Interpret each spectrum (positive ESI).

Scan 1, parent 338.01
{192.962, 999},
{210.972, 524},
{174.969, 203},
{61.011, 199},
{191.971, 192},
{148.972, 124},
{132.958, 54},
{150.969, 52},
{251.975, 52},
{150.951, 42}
Likely inorganic or metal-containing ion. Estimated probability 0.80. It comes off at 0.9 min.

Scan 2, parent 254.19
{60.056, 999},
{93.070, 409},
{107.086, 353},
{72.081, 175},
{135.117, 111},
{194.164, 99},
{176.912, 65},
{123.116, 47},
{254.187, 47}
By mass alone: 107.086 C8H11+, 93.070 C7H9+, 72.081 C4H10N+. It comes off at 2.7 min.

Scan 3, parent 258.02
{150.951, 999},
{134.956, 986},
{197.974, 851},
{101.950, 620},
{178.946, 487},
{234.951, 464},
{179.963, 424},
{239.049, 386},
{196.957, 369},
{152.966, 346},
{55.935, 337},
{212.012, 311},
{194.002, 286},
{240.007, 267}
Likely inorganic or metal-containing ion. Estimated probability 0.65. It comes off at 1.8 min.

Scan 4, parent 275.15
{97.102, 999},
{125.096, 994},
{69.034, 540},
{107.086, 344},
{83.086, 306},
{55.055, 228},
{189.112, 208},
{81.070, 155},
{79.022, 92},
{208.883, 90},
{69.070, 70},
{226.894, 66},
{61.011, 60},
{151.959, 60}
By mass alone: 107.086 C8H11+, 97.102 C7H13+, 83.086 C6H11+, 81.070 C6H9+, 69.070 C5H9+, 69.034 C4H5O+, 55.055 C4H7+. It comes off at 2.1 min.

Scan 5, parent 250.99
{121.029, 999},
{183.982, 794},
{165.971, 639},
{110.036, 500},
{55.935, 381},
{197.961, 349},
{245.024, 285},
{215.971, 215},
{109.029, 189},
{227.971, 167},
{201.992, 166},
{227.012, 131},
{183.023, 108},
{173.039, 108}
Likely inorganic or metal-containing ion. Estimated probability 0.80. It comes off at 1.3 min.

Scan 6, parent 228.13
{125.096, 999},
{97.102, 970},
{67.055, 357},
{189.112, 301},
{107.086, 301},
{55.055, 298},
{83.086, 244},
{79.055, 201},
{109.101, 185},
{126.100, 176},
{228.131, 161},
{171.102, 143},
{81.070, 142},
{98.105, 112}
The ion is C12H19O4+. The selected precursor is its M+1 isotope peak. Estimated probability 0.90. It comes off at 2.2 min.

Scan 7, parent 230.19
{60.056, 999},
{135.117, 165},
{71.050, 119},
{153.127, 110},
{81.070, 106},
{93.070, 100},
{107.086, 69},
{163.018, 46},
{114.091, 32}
By mass alone: 107.086 C8H11+, 93.070 C7H9+, 81.070 C6H9+. It comes off at 1.2 min.

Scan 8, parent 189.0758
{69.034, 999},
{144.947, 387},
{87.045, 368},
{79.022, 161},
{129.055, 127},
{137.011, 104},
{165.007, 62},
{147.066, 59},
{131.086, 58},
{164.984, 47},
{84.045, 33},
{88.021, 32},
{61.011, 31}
By mass alone: 87.045 C4H7O2+, 69.034 C4H5O+. It comes off at 1.9 min.

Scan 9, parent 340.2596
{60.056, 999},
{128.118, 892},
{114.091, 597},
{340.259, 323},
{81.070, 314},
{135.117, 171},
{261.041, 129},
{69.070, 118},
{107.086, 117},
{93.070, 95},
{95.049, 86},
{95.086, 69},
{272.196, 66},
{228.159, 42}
By mass alone: 128.118 C6H14N3+, 107.086 C8H11+, 95.086 C7H11+, 93.070 C7H9+, 81.070 C6H9+, 69.070 C5H9+. It comes off at 2.9 min.

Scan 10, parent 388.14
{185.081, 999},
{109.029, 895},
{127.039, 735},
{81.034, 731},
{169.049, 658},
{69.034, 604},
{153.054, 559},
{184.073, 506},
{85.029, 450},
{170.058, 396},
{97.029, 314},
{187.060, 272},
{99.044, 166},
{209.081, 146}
By mass alone: 85.029 C4H5O2+, 81.034 C5H5O+, 69.034 C4H5O+. It comes off at 2.2 min.

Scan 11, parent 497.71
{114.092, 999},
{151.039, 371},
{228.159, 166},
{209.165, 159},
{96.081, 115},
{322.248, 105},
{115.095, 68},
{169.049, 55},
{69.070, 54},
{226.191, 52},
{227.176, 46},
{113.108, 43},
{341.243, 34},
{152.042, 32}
By mass alone: 96.081 C6H10N+, 69.070 C5H9+. It comes off at 2.6 min.

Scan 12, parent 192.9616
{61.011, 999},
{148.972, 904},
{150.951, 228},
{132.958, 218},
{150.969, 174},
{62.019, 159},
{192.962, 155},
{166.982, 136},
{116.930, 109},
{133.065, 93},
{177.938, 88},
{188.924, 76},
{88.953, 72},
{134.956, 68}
Likely inorganic or metal-containing ion. Estimated probability 0.80. It comes off at 1.0 min.

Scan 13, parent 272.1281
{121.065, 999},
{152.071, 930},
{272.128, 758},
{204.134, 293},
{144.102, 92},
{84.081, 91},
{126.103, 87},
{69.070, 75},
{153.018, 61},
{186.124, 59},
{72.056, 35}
By mass alone: 126.103 C6H12N3+, 84.081 C5H10N+, 69.070 C5H9+. It comes off at 1.9 min.

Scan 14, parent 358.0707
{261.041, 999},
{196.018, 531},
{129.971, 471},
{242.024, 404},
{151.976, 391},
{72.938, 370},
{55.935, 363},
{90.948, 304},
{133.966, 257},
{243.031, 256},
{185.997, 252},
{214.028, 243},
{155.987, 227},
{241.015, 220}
Reads as iron adduct ion (FeC12H20N3O6+). Estimated probability 0.82. It comes off at 2.9 min.

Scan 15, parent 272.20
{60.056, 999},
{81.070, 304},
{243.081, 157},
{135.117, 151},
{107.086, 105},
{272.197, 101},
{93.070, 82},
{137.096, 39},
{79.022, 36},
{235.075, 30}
By mass alone: 107.086 C8H11+, 93.070 C7H9+, 81.070 C6H9+. It comes off at 1.8 min.

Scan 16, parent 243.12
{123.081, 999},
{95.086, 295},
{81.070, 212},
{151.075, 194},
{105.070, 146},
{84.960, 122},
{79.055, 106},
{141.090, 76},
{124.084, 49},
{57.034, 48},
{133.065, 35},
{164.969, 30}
By mass alone: 105.070 C8H9+, 81.070 C6H9+, 79.055 C6H7+. It comes off at 1.7 min.

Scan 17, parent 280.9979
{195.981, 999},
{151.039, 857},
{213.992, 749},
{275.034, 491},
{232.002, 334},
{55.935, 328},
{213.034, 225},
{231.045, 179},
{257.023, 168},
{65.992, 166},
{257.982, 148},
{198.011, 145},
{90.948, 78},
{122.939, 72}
Reads as iron adduct ion (FeC11H10N2O2Na+). Estimated probability 0.76. It comes off at 1.5 min.

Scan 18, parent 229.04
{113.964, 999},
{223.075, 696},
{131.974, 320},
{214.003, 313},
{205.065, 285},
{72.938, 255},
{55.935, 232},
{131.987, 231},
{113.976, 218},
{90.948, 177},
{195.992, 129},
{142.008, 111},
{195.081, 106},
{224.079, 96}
Likely inorganic or metal-containing ion. Estimated probability 0.80. It comes off at 2.9 min.

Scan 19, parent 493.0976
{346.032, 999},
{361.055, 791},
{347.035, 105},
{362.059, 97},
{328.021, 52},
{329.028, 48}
No annotation. It comes off at 2.2 min.

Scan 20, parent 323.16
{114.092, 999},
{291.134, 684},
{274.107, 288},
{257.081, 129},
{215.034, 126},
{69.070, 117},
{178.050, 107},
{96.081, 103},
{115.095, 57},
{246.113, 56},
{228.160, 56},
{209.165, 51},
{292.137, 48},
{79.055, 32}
By mass alone: 96.081 C6H10N+, 69.070 C5H9+. It comes off at 2.5 min.

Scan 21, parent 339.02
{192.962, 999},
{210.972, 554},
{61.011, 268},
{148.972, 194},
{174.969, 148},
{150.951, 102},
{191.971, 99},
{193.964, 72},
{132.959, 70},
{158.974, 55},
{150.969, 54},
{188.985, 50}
Likely inorganic or metal-containing ion. Estimated probability 0.80. It comes off at 1.0 min.

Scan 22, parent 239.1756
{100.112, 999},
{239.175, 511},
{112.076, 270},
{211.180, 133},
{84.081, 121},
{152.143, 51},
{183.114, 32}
By mass alone: 152.143 C10H18N+, 100.112 C6H14N+, 84.081 C5H10N+. It comes off at 2.7 min.

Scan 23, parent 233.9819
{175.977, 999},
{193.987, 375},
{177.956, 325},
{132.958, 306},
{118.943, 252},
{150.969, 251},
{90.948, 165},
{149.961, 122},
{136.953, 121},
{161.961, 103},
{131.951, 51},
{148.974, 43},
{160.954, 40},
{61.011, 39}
Likely inorganic or metal-containing ion. Estimated probability 0.80. It comes off at 1.2 min.

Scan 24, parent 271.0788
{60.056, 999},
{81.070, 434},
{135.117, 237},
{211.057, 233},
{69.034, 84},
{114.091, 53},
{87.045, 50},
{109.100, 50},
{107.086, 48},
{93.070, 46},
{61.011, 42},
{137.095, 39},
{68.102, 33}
By mass alone: 87.045 C4H7O2+, 81.070 C6H9+, 69.034 C4H5O+. It comes off at 1.8 min.

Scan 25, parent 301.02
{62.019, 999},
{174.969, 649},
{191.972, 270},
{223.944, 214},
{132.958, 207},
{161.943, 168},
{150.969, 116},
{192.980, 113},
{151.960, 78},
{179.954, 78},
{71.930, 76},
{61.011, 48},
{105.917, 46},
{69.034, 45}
Likely inorganic or metal-containing ion. Estimated probability 0.80. It comes off at 1.0 min.

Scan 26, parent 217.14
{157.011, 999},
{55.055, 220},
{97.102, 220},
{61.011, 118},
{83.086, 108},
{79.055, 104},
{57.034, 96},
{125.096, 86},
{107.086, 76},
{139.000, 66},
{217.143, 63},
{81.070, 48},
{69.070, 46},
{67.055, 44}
No annotation. It comes off at 1.9 min.

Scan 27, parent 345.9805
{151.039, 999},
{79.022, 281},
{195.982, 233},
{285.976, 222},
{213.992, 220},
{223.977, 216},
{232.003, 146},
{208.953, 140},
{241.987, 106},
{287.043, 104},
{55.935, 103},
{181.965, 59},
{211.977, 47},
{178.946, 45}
No annotation. It comes off at 1.5 min.

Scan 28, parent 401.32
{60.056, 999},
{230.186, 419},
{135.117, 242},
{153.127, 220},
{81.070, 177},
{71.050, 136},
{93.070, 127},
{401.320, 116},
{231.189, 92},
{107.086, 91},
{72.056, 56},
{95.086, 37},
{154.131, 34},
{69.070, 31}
By mass alone: 107.086 C8H11+, 93.070 C7H9+, 81.070 C6H9+, 71.050 C4H7O+. It comes off at 2.1 min.

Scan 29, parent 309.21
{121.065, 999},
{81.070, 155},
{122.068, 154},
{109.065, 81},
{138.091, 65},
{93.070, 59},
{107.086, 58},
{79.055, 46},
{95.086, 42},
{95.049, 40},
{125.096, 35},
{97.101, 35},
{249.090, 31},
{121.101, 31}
By mass alone: 107.086 C8H11+, 93.070 C7H9+, 81.070 C6H9+. It comes off at 2.7 min.

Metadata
Source: Euphorbiaceae
Instrument: Q-Exactive Plus
Preparation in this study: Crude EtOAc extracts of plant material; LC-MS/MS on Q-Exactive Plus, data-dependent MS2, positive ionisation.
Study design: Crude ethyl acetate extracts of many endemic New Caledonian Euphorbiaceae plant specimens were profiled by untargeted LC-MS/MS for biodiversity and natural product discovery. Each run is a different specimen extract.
Method: Q-Exactive Plus, ddMS2, positive mode
Setting: New Caledonia
Material: plant crude extract
Extract: ethyl acetate
Dataset: New Caledonian Euphorbiaceae part2
MassIVE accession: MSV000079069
